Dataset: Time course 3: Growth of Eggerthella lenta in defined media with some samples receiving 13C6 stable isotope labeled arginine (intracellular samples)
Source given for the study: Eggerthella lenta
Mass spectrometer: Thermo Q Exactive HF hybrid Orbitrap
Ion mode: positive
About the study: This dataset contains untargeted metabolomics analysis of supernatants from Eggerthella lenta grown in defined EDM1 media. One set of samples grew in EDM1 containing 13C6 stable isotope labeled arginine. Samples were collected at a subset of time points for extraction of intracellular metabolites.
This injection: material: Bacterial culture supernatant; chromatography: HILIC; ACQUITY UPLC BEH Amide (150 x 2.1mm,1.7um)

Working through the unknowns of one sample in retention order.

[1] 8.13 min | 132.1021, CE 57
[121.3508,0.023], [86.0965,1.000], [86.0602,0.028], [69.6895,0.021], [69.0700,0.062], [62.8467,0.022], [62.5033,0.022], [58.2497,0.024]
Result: [M+H]+ of C6H13NO2; a weak lead is Isoleucine, CCC(C)C(N)C(=O)O or something close to it. Likely class: Carboxylic acids and derivatives.
Structure candidates for C6H13NO2 [M+H]+, most likely first: 53% Isoleucine, CCC(C)C(N)C(=O)O; 9% Leucine, CC(C)CC(N)C(=O)O; 3% Norleucine, CCCCC(N)C(=O)O; 35% none of these
Annotated peaks: 86.0965 C5H12N+ (CH2O2 lost); 69.0700 C5H9+ (CH5NO2 lost)

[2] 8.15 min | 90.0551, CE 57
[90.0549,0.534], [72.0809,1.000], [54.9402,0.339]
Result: The ion is C3H8NO2+. This scan alone may not settle the call. Some main peaks are unassigned, so the spectrum may be mixed.

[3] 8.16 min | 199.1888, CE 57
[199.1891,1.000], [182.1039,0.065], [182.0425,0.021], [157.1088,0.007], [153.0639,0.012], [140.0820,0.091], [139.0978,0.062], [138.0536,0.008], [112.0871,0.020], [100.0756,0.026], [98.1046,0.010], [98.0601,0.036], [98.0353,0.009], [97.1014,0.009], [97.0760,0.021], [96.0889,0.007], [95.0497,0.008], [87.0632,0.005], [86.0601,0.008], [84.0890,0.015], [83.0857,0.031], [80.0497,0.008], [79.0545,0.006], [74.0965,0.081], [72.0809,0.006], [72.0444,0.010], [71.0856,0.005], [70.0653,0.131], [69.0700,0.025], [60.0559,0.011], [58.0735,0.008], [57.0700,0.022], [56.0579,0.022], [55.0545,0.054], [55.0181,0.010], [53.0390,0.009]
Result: Small ions: 74.0965 C4H12N+.
